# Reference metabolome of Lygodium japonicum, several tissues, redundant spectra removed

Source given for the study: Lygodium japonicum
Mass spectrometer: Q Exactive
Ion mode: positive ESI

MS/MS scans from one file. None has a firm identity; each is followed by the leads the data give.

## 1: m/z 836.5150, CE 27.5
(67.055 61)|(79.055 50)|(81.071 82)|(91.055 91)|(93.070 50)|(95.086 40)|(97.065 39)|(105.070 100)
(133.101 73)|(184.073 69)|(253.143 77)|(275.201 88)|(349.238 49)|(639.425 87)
Fragments with one fitting formula: 133.101 C10H13+, 105.070 C8H9+, 97.065 C6H9O+, 95.086 C7H11+, 93.070 C7H9+, 91.055 C7H7+, 81.071 C6H9+, 79.055 C6H7+.

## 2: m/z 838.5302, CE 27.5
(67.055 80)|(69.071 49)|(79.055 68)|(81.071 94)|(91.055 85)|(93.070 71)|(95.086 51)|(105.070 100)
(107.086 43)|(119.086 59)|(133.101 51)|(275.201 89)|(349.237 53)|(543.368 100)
Best ion formula, uncertain: C45H76NO13+.
Assigned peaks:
  543.368 C33H51O6+
  349.237 C21H33O4+
  275.201 C18H27O2+
  133.101 C10H13+
  119.086 C9H11+
  107.086 C8H11+
  105.070 C8H9+
  95.086 C7H11+
  93.070 C7H9+
  91.055 C7H7+
  81.071 C6H9+
  79.055 C6H7+
  69.071 C5H9+
  67.055 C5H7+

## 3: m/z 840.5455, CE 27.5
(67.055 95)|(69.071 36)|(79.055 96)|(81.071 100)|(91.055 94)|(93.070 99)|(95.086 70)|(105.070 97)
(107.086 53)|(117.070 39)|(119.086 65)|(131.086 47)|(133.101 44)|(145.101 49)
Fragments with one fitting formula: 145.101 C11H13+, 133.101 C10H13+, 131.086 C10H11+, 119.086 C9H11+, 117.070 C9H9+, 107.086 C8H11+, 105.070 C8H9+, 95.086 C7H11+, 93.070 C7H9+, 91.055 C7H7+, 81.071 C6H9+, 79.055 C6H7+.

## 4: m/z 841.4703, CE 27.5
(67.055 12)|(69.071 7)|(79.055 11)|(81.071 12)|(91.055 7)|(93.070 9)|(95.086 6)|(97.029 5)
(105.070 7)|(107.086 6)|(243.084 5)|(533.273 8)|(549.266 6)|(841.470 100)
Fragments with one fitting formula: 107.086 C8H11+, 105.070 C8H9+, 97.029 C5H5O2+, 95.086 C7H11+, 93.070 C7H9+, 91.055 C7H7+, 81.071 C6H9+, 79.055 C6H7+.

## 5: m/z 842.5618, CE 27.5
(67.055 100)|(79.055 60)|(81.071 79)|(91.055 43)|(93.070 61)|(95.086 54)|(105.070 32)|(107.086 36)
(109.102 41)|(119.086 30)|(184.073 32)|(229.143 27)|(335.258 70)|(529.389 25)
Fragments with one fitting formula: 119.086 C9H11+, 109.102 C8H13+, 107.086 C8H11+, 105.070 C8H9+, 95.086 C7H11+, 93.070 C7H9+, 91.055 C7H7+, 81.071 C6H9+, 79.055 C6H7+.

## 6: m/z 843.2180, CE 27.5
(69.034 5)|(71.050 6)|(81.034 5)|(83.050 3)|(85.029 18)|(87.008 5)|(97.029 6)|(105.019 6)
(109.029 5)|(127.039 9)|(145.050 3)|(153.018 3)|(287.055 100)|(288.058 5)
Composition C36H43O23+; not identified further.

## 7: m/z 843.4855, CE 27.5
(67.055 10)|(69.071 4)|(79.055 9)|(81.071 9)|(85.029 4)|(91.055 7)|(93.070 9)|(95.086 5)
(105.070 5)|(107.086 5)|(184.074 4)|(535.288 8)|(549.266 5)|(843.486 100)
Fragments with one fitting formula: 107.086 C8H11+, 105.070 C8H9+, 95.086 C7H11+, 93.070 C7H9+, 91.055 C7H7+, 85.029 C4H5O2+, 81.071 C6H9+, 79.055 C6H7+.

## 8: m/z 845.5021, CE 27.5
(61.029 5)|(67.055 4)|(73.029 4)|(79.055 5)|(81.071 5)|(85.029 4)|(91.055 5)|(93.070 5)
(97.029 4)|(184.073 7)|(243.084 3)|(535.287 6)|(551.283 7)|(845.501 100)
Fragments with one fitting formula: 97.029 C5H5O2+, 93.070 C7H9+, 91.055 C7H7+, 85.029 C4H5O2+, 81.071 C6H9+, 79.055 C6H7+, 73.029 C3H5O2+.

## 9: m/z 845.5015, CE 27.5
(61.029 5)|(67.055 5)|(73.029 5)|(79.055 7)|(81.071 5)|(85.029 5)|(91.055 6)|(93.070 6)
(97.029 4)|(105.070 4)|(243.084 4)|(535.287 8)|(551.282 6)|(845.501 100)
Fragments with one fitting formula: 105.070 C8H9+, 97.029 C5H5O2+, 93.070 C7H9+, 91.055 C7H7+, 85.029 C4H5O2+, 81.071 C6H9+, 79.055 C6H7+.

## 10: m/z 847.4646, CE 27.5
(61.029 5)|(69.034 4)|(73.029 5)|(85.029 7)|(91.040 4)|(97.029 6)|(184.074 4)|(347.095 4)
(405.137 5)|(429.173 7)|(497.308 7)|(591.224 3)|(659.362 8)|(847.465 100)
Fragments with one fitting formula: 97.029 C5H5O2+, 91.040 C3H7O3+, 85.029 C4H5O2+, 73.029 C3H5O2+.

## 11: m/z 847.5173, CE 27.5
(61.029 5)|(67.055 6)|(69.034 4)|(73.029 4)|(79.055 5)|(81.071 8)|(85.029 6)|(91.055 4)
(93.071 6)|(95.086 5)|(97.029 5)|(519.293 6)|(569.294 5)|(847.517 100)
Fragments with one fitting formula: 97.029 C5H5O2+, 95.086 C7H11+, 93.071 C7H9+, 91.055 C7H7+, 85.029 C4H5O2+, 81.071 C6H9+, 79.055 C6H7+, 73.029 C3H5O2+.

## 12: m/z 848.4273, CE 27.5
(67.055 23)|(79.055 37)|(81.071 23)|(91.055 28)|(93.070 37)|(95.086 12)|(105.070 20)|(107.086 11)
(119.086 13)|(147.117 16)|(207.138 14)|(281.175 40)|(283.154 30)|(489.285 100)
C40H66NO18+; most likely C40H62O18 as [M+NH4]+. No structure assigned.
Assigned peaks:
  489.285 C28H41O7+
  283.154 C15H23O5+
  281.175 C16H25O4+
  207.138 C13H19O2+
  147.117 C11H15+
  119.086 C9H11+
  107.086 C8H11+
  105.070 C8H9+
  95.086 C7H11+
  93.070 C7H9+
  91.055 C7H7+
  81.071 C6H9+
  79.055 C6H7+
  67.055 C5H7+

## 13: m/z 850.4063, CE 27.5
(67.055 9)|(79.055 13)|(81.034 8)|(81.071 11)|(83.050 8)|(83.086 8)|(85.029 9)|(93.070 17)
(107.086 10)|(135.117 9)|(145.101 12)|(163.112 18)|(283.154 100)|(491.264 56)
C39H64NO19+; most likely C39H60O19 as [M+NH4]+. No structure assigned.
Assigned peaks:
  491.264 C27H39O8+
  283.154 C15H23O5+
  163.112 C11H15O+
  145.101 C11H13+
  135.117 C10H15+
  107.086 C8H11+
  93.070 C7H9+
  85.029 C4H5O2+
  83.086 C6H11+
  83.050 C5H7O+
  81.071 C6H9+
  81.034 C5H5O+
  79.055 C6H7+
  67.055 C5H7+

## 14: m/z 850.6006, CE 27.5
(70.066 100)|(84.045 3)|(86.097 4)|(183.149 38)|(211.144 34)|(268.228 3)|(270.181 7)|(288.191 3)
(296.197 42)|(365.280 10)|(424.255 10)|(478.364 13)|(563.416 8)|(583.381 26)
Tentatively Halovir J, CCCCCCCCCCCC(=O)NC(C)(C)C(=O)N1CCCC1C(=O)NC(CC(C)C)C(=O)NC(C)(C)C(=O)NC(CCC(N)=O)C(=O)NC(COC(C)=O)CC(C)C or a related isomer (C44H79N7O9, [M+H]+). Class: Polypeptides.
Chance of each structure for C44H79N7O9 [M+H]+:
  0.12 Halovir J, CCCCCCCCCCCC(=O)NC(C)(C)C(=O)N1CCCC1C(=O)NC(CC(C)C)C(=O)NC(C)(C)C(=O)NC(CCC(N)=O)C(=O)NC(COC(C)=O)CC(C)C
  0.88 not listed
Assigned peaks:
  583.381 C28H51N6O7+
  365.280 C21H37N2O3+
  296.197 C15H26N3O3+
  270.181 C13H24N3O3+
  211.144 C11H19N2O2+
  183.149 C10H19N2O+
  86.097 C5H12N+
  70.066 C4H8N+

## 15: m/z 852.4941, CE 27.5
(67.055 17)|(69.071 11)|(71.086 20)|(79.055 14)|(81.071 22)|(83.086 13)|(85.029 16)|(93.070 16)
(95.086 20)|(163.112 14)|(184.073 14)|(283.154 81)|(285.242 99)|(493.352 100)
Fragments with one fitting formula: 163.112 C11H15O+, 95.086 C7H11+, 93.070 C7H9+, 85.029 C4H5O2+, 83.086 C6H11+, 81.071 C6H9+, 79.055 C6H7+.
